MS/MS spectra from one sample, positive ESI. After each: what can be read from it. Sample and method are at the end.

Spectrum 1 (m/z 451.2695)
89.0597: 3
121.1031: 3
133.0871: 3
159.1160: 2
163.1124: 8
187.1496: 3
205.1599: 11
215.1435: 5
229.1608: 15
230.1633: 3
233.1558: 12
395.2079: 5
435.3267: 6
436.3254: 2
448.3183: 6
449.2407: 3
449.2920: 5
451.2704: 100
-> Losses from the precursor: C4H8 to 395.2079. Fragments with one fitting formula: 121.1031 C9H13+, 89.0597 C4H9O2+. Possible markers: 89.0597 (polyethylene glycol unit). Ranked ion formulas (unconfirmed): C25H39O7+, score 0.37. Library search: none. RT 468 s.

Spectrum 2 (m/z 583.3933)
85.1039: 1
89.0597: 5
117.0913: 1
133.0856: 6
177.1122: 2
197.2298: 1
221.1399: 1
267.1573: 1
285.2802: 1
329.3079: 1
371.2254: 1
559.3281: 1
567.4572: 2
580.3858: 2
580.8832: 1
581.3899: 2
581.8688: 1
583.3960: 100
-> Fragments with one fitting formula: 89.0597 C4H9O2+. Possible markers: 89.0597 (polyethylene glycol unit). No formula scored well. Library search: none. RT 484 s.

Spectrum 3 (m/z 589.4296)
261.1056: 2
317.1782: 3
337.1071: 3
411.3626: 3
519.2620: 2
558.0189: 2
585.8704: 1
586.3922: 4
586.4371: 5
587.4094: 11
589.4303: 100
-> Composition C30H62NaO9+; not identified further. Another ion of the same compound would help confirm this. RT 487 s.

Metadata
Organism or sample type: Homo sapiens
MS platform: impact
Sample: material: Stool; method: C18 RP-UHPLC, positive mode, Bruker Maxis Impact
Data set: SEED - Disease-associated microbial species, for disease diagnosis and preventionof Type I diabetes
